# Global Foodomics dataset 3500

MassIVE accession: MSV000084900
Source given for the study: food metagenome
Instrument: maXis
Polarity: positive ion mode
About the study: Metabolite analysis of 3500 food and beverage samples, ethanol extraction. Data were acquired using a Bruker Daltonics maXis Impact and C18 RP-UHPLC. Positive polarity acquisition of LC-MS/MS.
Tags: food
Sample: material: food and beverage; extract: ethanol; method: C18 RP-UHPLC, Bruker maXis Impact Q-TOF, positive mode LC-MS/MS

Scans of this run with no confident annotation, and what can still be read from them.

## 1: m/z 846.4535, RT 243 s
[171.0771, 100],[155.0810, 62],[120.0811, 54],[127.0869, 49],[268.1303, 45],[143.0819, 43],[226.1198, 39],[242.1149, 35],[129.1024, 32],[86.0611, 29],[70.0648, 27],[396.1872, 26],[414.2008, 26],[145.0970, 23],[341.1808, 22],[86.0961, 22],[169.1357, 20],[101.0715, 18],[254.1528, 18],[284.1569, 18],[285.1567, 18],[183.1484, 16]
Small ions: 171.0771 C7H11N2O3+, 145.0970 C6H13N2O2+, 143.0819 C6H11N2O2+, 120.0811 C8H10N+, 101.0715 C4H9N2O+, 86.0961 C5H12N+, 86.0611 C4H8NO+, 70.0648 C4H8N+. Commonly read as 120.0811 (phenylalanine immonium), 86.0961 (leucine or isoleucine immonium), 70.0648 (proline immonium), though other structures fit. No confident formula. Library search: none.

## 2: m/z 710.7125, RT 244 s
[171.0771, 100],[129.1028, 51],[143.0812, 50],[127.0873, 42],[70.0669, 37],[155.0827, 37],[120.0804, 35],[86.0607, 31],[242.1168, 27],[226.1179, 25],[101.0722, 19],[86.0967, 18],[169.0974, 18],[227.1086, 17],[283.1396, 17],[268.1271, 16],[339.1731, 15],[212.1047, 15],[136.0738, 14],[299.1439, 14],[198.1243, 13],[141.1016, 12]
Small ions: 171.0771 C7H11N2O3+, 129.1028 C6H13N2O+, 127.0873 C6H11N2O+, 101.0722 C4H9N2O+, 86.0967 C5H12N+, 86.0607 C4H8NO+. Commonly read as 86.0967 (leucine or isoleucine immonium), though other structures fit. No confident formula. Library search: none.

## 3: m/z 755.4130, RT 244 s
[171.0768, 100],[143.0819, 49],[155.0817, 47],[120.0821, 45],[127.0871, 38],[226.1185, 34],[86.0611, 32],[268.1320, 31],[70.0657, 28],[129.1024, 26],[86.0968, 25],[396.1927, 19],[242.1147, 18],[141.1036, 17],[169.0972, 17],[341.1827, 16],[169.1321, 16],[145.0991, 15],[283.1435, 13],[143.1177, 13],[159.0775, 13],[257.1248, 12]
Small ions: 171.0768 C7H11N2O3+, 143.0819 C6H11N2O2+, 141.1036 C7H13N2O+, 120.0821 C8H10N+, 86.0968 C5H12N+, 86.0611 C4H8NO+, 70.0657 C4H8N+. Commonly read as 120.0821 (phenylalanine immonium), 86.0968 (leucine or isoleucine immonium), 70.0657 (proline immonium), though other structures fit. No confident formula. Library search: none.
